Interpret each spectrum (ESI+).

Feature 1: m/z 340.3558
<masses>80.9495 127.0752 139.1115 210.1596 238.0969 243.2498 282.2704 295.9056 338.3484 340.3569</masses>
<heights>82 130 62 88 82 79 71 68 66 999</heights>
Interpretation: Tentative composition C22H46NO+. A better scan would help confirm this. Retention time: 6.3 min.

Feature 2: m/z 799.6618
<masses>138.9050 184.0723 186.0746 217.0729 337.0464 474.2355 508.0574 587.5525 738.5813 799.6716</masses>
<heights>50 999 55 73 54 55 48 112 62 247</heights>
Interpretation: Tentative composition C46H92N2O6P+. Retention time: 5.4 min.
Fragment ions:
m/z 184.0723 C5H15NO4P+
m/z 799.6716 C46H92N2O6P+ precursor

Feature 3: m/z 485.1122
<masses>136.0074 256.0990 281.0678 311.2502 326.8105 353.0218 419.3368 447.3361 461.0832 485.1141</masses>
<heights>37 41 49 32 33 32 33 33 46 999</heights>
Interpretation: Tentative composition C23H21F3N2NaO3S+. This ion alone may not settle the call. Retention time: 5.1 min.

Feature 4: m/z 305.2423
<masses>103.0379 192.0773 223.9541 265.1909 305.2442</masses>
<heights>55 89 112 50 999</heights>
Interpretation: Tentative composition C18H34NaO2+. This ion alone may not settle the call. Retention time: 5.0 min.

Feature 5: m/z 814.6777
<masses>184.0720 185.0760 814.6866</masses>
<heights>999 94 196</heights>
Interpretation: Likely the lipid SM 41:3;O2 (C46H89N2O6P, [M+NH4]+). Retention time: 5.8 min.

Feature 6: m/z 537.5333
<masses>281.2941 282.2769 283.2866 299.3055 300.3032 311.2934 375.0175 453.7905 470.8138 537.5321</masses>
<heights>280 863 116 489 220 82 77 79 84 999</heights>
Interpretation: Tentatively N-[2-(hexadecanoylamino)ethyl]hexadecanamide, CCCCCCCCCCCCCCCC(=O)NCCNC(=O)CCCCCCCCCCCCCCC or a related isomer (C34H68N2O2, [M+H]+). A better scan would help confirm this. Retention time: 6.0 min.
Ranked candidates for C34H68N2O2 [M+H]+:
N-[2-(hexadecanoylamino)ethyl]hexadecanamide, CCCCCCCCCCCCCCCC(=O)NCCNC(=O)CCCCCCCCCCCCCCC, p=63%
none of these, p=37%
Fragment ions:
m/z 281.2941 C18H37N2+
m/z 282.2769 C18H36NO+
m/z 299.3055 C18H39N2O+
m/z 311.2934 C20H39O2+
m/z 537.5321 C34H69N2O2+ precursor

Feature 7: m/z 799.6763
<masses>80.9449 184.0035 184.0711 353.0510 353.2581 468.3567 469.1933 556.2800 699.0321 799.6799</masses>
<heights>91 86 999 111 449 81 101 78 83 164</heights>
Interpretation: Ion C46H92N2O6P+, likely [M+H]+ of C46H91N2O6P; structure open. A better scan would help confirm this. Retention time: 5.2 min.
Fragment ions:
m/z 184.0711 C5H15NO4P+
m/z 468.3567 C27H51NO3P+

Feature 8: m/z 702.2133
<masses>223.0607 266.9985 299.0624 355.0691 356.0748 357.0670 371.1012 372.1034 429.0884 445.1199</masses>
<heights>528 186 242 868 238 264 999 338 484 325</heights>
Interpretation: Reads as siloxane background ion. Retention time: 6.0 min.

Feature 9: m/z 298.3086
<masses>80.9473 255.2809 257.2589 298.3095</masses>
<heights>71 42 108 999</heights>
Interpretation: Tentative composition C19H40NO+. Retention time: 5.7 min.

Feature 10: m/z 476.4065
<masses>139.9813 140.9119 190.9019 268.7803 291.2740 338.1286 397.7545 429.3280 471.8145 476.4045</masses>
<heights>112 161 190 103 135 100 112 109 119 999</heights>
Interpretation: The ion is C28H55NNaO3+. This ion alone may not settle the call. Retention time: 5.9 min.

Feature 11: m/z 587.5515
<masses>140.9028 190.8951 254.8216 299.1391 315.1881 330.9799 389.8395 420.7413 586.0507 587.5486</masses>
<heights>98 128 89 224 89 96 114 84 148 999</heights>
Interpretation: Tentative composition C36H72N2NaO2+. This ion alone may not settle the call. Retention time: 6.6 min.

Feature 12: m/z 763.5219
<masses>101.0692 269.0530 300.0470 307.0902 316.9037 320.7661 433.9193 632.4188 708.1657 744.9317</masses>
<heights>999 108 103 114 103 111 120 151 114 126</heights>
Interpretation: Tentative composition C44H76O8P+. This ion alone may not settle the call. Much of the strong signal is not assigned to this ion. Retention time: 6.3 min.

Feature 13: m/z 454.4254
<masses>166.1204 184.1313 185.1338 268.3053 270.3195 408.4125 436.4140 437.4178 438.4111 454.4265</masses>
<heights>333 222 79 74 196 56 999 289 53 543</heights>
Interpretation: Tentatively 10-(octadecylamino)-10-oxodecanoic acid, CCCCCCCCCCCCCCCCCCNC(=O)CCCCCCCCC(=O)O or a related isomer (C28H55NO3, [M+H]+). Retention time: 5.9 min.
Ranked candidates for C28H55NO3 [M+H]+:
10-(octadecylamino)-10-oxodecanoic acid, CCCCCCCCCCCCCCCCCCNC(=O)CCCCCCCCC(=O)O, p=64%
none of these, p=36%
Fragment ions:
m/z 166.1204 C10H16NO+
m/z 184.1313 C10H18NO2+
m/z 436.4140 C28H54NO2+ (H2O lost)
m/z 454.4265 C28H56NO3+ precursor

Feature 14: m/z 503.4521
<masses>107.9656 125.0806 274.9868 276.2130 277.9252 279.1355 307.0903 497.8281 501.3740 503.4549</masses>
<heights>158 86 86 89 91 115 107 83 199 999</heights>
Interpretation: The ion is C30H60N2NaO2+. This ion alone may not settle the call. Retention time: 6.5 min.

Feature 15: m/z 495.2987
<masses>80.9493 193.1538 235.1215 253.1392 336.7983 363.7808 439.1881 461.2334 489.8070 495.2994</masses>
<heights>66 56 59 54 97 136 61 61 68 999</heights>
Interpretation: The ion is C29H45NaO3P+. This ion alone may not settle the call. Retention time: 5.9 min.

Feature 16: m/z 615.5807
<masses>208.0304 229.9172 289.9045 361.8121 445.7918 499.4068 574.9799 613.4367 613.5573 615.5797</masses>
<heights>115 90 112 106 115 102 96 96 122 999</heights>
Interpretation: Tentative composition C38H76N2NaO2+. This ion alone may not settle the call. Retention time: 6.2 min.

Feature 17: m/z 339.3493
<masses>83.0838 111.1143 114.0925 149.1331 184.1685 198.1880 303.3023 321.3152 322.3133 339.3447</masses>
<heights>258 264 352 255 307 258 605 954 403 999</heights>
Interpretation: Small ions: 114.0925 C6H12NO+, 83.0838 C6H11+. Retention time: 6.0 min.

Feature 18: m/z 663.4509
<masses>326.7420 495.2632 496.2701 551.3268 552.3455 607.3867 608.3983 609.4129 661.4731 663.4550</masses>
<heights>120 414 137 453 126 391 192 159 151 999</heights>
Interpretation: The ion is C42H64O4P+. Retention time: 6.3 min.

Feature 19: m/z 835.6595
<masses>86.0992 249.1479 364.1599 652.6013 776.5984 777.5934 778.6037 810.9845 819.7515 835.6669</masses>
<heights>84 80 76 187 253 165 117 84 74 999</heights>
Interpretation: Tentative composition C47H93N2NaO6P+. A better scan would help confirm this. Retention time: 5.9 min.

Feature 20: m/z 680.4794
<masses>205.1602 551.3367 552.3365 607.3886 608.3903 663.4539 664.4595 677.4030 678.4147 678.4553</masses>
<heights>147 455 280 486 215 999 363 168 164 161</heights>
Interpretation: Tentatively Tris(2,4-di-tert-butylphenyl)phosphate, CC(C)(C)c1ccc(OP(=O)(Oc2ccc(C(C)(C)C)cc2C(C)(C)C)Oc2ccc(C(C)(C)C)cc2C(C)(C)C)c(C(C)(C)C)c1 (C42H63O4P, [M+NH4]+). A better scan would help confirm this. Retention time: 6.3 min.
Ranked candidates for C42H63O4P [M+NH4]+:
Tris(2,4-di-tert-butylphenyl)phosphate, CC(C)(C)c1ccc(OP(=O)(Oc2ccc(C(C)(C)C)cc2C(C)(C)C)Oc2ccc(C(C)(C)C)cc2C(C)(C)C)c(C(C)(C)C)c1, p=59%
none of these, p=41%
Fragment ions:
m/z 607.3886 C38H56O4P+ (C4H11N lost)
m/z 663.4539 C42H64O4P+ (NH3 lost)

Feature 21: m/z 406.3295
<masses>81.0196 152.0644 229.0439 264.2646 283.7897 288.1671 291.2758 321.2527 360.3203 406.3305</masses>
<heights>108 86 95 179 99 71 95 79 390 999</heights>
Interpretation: Tentative composition C25H44NO3+. A better scan would help confirm this. Retention time: 5.5 min.

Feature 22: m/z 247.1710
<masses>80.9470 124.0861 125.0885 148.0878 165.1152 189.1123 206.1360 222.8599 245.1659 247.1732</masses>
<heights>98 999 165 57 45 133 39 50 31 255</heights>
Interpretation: Tentative composition C16H23O2+. A better scan would help confirm this. Retention time: 6.6 min.

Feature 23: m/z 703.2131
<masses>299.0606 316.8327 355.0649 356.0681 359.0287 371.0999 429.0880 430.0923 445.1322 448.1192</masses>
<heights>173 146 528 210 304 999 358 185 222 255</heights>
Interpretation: Reads as siloxane background ion. A better scan would help confirm this. Retention time: 6.0 min.

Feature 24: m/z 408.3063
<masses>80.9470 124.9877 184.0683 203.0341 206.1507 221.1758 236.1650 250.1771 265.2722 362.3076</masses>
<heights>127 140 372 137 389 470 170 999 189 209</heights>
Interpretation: Tentative composition C24H42NO4+. A better scan would help confirm this. Retention time: 5.4 min.
Fragment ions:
m/z 236.1650 C14H22NO2+
m/z 250.1771 C15H24NO2+
m/z 362.3076 C23H40NO2+ (CH2O2 lost)

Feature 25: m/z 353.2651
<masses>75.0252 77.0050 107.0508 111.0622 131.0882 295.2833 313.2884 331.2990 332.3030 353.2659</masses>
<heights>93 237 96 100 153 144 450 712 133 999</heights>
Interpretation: The ion is C19H38NaO4+. This ion alone may not settle the call. Much of the strong signal is not assigned to this ion. Retention time: 5.2 min.

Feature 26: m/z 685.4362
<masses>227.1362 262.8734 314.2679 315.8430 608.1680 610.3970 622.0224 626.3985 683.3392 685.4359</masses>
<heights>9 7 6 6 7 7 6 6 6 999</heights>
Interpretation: The ion is C42H63NaO4P+. This ion alone may not settle the call. Retention time: 6.3 min.

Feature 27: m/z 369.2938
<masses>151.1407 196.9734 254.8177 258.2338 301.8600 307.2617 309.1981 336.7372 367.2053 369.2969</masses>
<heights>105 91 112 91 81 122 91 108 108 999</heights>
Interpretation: Tentative composition C20H42NaO4+. This ion alone may not settle the call. Retention time: 5.3 min.

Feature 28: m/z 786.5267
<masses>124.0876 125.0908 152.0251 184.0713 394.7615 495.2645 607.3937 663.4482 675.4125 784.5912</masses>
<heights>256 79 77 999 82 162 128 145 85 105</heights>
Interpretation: Tentative composition C42H77NO10P+. Class: Glycerophospholipids. Retention time: 6.3 min.
Fragment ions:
m/z 184.0713 C5H15NO4P+
m/z 495.2645 C23H44O9P+
m/z 607.3937 C31H60O9P+

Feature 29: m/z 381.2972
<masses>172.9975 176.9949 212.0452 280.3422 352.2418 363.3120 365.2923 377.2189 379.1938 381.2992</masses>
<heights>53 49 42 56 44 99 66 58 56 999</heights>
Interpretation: Tentative composition C21H42NaO4+. This ion alone may not settle the call. Retention time: 5.8 min.

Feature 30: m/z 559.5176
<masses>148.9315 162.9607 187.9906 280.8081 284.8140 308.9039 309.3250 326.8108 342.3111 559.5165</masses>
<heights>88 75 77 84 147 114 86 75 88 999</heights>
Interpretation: Tentative composition C34H68N2NaO2+. This ion alone may not settle the call. Retention time: 6.0 min.

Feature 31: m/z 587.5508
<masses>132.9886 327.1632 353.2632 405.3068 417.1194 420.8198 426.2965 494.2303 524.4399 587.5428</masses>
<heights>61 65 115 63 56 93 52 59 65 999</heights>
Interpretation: The ion is C36H72N2NaO2+. This ion alone may not settle the call. Retention time: 5.2 min.

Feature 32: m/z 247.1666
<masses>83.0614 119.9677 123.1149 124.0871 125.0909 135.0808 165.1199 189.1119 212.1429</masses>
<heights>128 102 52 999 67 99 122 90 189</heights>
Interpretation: Tentative composition C12H19N6+. A better scan would help confirm this. Retention time: 5.6 min.
Fragment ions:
m/z 83.0614 C4H7N2+
m/z 124.0871 C6H10N3+
m/z 189.1119 C10H13N4+ (C2H6N2 lost)

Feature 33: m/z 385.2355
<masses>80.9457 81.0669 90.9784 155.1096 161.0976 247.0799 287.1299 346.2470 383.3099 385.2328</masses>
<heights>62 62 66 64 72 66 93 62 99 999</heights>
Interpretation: The ion is C22H34NaO4+. This ion alone may not settle the call. Retention time: 5.6 min.

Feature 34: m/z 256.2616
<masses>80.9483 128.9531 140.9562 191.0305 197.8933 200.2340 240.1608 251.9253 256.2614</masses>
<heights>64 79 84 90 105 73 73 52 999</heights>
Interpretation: Tentative composition C16H34NO+. A better scan would help confirm this. Retention time: 5.2 min.

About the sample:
MS platform: maXis
Run details: run type: blank
Title: DrugMetabolism
